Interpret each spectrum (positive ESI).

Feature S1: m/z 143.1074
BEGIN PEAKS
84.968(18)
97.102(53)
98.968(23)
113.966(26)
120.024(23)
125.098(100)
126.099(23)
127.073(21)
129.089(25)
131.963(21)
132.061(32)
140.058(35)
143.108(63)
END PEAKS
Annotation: Losses from the precursor: H2O to 125.098, CH2O2 to 97.102. Ion C8H15O2+, likely [M+H]+ of C8H14O2; structure open. Much of the strong signal is not assigned to this ion. Retention time: 3.4 min.

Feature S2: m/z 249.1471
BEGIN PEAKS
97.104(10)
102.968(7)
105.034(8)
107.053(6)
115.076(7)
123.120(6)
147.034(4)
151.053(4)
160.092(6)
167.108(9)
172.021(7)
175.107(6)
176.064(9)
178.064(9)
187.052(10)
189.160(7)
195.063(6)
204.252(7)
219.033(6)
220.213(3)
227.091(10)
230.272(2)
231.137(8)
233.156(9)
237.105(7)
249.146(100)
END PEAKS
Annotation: Losses from the precursor: H2O to 231.137. Tentative composition C15H21O3+. Another ion of the same compound would help confirm this. Retention time: 3.6 min.

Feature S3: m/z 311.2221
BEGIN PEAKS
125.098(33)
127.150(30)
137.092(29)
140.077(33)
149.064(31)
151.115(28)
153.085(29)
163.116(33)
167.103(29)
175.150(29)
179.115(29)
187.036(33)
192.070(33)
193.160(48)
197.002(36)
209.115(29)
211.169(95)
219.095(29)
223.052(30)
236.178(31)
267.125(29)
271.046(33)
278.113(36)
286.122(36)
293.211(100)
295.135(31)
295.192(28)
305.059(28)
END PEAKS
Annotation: Losses from the precursor: H2O to 293.211. Tentative composition C18H31O4+. Much of the strong signal is not assigned to this ion. Retention time: 3.7 min.

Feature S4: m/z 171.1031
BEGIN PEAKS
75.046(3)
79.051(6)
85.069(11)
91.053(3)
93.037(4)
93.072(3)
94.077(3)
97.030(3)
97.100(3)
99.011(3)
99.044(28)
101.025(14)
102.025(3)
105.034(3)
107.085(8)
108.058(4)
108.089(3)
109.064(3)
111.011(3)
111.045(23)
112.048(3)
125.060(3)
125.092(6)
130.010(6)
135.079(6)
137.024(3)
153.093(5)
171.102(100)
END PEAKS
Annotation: Losses from the precursor: H2O to 153.093. Ion C9H15O3+, likely [M+H]+ of C9H14O3; structure open. Retention time: 4.2 min.

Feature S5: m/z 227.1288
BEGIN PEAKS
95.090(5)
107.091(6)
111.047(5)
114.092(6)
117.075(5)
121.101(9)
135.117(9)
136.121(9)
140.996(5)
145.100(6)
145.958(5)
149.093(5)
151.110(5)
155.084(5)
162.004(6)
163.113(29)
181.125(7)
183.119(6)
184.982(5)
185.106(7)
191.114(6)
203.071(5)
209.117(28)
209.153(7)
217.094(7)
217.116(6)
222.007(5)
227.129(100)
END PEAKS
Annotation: Losses from the precursor: CH2O2 to 181.125, CH2O2 + H2O to 163.113. Tentative composition C12H19O4+. Retention time: 3.8 min.

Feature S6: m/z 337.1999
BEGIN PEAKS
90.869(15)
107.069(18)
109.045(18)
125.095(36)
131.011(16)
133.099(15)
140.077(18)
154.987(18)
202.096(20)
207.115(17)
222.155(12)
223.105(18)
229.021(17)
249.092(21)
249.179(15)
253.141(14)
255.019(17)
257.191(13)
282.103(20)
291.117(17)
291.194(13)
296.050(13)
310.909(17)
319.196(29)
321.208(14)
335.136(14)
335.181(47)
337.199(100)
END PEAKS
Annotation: Losses from the precursor: CH2O2 to 291.194. Tentative composition C19H29O5+. The call may need more than this one scan. Retention time: 3.5 min.

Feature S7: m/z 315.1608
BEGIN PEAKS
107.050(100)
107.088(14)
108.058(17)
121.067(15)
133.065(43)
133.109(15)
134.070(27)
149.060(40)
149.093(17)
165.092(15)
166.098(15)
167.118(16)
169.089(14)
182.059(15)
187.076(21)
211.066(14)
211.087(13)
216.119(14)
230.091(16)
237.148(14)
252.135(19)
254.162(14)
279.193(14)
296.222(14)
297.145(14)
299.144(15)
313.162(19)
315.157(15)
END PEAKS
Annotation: Assigned ions: 297.145 C19H21O3+, 187.076 C12H11O2+, 165.092 C10H13O2+, 149.060 C9H9O2+, 133.065 C9H9O+, 107.050 C7H7O+. Ion C19H23O4+, likely [M+H]+ of C19H22O4; structure open. Much of the strong signal is not assigned to this ion. Retention time: 3.8 min.

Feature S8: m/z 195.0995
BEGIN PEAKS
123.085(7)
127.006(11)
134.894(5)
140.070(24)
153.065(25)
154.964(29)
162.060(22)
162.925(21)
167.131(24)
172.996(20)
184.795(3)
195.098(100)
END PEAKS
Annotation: Tentative composition C9H16NaO3+. Another ion of the same compound would help confirm this. Much of the strong signal is not assigned to this ion. Retention time: 3.7 min.

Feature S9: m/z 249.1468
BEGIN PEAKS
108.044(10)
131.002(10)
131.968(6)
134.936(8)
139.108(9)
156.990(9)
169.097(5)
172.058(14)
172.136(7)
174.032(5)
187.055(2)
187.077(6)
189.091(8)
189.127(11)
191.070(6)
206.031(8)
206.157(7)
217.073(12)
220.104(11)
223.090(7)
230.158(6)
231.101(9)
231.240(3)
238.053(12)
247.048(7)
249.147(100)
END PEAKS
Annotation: Losses from the precursor: C2H4O2 to 189.127. Tentative composition C15H21O3+. Another ion of the same compound would help confirm this. Retention time: 3.5 min.

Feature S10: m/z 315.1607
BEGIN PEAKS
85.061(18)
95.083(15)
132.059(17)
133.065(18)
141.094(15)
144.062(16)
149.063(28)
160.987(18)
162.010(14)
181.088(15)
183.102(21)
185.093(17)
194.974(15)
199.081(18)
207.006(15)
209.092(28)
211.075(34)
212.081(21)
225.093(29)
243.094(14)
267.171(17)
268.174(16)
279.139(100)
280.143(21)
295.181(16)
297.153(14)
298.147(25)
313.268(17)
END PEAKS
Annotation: Losses from the precursor: H2O to 297.153, 2 H2O to 279.139. Tentative composition C19H23O4+. Much of the strong signal is not assigned to this ion. Retention time: 3.5 min.

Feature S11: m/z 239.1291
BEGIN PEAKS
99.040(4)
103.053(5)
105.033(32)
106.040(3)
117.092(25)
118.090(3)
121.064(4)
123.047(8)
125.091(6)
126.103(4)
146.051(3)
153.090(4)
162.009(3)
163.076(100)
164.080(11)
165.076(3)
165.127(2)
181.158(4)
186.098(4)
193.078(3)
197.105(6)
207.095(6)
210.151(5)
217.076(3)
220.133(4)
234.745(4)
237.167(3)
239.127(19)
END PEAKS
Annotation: Tentative composition C13H19O4+. A better scan would help confirm this. Retention time: 4.2 min.
Chance of each structure for C13H18O4 [M+H]+: 12% 1-(2-hydroxypropoxy)propan-2-yl benzoate, CC(O)COCC(C)OC(=O)c1ccccc1 | 6% 1-(1-hydroxypropan-2-yloxy)propan-2-yl benzoate, CC(CO)OCC(C)OC(=O)c1ccccc1 | 5% 2-(2-hydroxypropoxy)propyl benzoate, CC(O)COC(C)COC(=O)c1ccccc1 | 4% 3-(3-hydroxypropoxy)propyl benzoate, O=C(OCCCOCCCO)c1ccccc1 | 3% 2-(1-hydroxypropan-2-yloxy)propyl benzoate, CC(CO)OC(C)COC(=O)c1ccccc1 | 70% not listed

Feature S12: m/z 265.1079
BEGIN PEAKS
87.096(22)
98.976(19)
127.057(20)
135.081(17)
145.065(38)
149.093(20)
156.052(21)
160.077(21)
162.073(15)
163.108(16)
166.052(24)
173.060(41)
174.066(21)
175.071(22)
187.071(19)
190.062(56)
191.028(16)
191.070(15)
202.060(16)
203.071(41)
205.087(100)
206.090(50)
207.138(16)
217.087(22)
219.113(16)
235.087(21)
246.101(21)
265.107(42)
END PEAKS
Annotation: Losses from the precursor: C2H4O2 to 205.087. Tentative composition C14H17O5+. Retention time: 3.7 min.

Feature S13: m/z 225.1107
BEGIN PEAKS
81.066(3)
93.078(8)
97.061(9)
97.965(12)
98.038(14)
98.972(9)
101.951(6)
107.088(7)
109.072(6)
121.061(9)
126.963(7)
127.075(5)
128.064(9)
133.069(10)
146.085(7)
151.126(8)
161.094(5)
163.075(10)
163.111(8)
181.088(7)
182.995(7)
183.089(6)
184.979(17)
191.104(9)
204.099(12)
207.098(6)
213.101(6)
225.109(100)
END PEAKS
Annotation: Composition C10H18NaO4+; not identified further. Another ion of the same compound would help confirm this. Retention time: 3.6 min.

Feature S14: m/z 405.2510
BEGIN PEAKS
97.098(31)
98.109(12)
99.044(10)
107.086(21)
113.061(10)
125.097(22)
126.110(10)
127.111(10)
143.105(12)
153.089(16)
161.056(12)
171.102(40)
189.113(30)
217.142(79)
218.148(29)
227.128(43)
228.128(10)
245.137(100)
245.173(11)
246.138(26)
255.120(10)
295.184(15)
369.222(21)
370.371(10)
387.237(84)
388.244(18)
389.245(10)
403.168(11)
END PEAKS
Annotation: Tentative composition C20H37O8+. Retention time: 4.2 min.

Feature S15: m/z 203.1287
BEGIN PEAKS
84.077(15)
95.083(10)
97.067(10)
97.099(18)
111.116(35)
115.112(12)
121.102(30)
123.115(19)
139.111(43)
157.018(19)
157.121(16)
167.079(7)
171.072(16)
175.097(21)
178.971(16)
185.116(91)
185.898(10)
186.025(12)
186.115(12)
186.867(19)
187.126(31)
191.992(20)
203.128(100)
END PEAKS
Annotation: Peaks explained: 185.116 C10H17O3+, 139.111 C9H15O+. Ion C10H19O4+, likely [M+H]+ of C10H18O4; structure open. Retention time: 3.6 min.
Chance of each structure for C10H18O4 [M+H]+: 11% Sebacic acid, O=C(O)CCCCCCCCC(=O)O | 89% not listed

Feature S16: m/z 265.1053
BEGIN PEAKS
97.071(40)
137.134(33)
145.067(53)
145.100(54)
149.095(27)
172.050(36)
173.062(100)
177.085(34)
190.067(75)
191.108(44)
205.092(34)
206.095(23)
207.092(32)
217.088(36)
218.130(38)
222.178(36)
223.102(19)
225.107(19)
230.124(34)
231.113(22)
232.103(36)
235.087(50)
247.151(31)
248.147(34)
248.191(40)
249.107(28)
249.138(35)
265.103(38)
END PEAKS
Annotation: Losses from the precursor: C2H2O3 to 191.108. Composition C14H17O5+; not identified further. A better scan would help confirm this. Much of the strong signal is not assigned to this ion. Retention time: 3.7 min.

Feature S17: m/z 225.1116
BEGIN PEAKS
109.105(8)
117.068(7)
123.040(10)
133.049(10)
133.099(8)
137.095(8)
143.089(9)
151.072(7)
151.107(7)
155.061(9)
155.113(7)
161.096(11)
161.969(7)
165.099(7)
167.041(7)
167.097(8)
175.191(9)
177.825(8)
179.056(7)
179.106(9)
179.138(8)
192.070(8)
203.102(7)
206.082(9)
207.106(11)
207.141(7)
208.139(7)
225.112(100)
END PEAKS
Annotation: Losses from the precursor: CH2O2 to 179.106, CH2O2 + H2O to 161.096. Tentative composition C12H17O4+. Another ion of the same compound would help confirm this. Retention time: 3.6 min.

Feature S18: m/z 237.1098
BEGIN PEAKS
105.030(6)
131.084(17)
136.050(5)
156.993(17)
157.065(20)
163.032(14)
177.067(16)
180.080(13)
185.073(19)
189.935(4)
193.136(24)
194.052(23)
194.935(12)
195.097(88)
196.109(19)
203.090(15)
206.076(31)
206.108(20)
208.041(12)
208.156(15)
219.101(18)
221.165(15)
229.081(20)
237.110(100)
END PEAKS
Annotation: Losses from the precursor: H2O to 219.101. Tentative composition C11H18NaO4+. Another ion of the same compound would help confirm this. Retention time: 3.8 min.

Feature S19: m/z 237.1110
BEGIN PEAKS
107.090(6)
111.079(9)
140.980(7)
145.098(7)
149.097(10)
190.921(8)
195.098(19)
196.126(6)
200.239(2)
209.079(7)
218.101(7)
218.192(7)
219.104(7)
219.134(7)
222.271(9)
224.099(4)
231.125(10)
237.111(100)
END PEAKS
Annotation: Losses from the precursor: C2H4 to 209.079. Tentative composition C11H18NaO4+. Another ion of the same compound would help confirm this. Retention time: 3.9 min.

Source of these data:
Source: Homo sapiens
MS platform: maXis
Study design: Molecular traces left on hands and phones were sampled from volunteers, repeated 4 months after a first collection. The study asks how stable personal skin and lifestyle chemistry is on hands and phones over time.
Material: phone surface swab
Extract: ethanol-water (1:1)
Time: 4 months after first collection (Time2)
Method: maXis Impact, ESI positive
Data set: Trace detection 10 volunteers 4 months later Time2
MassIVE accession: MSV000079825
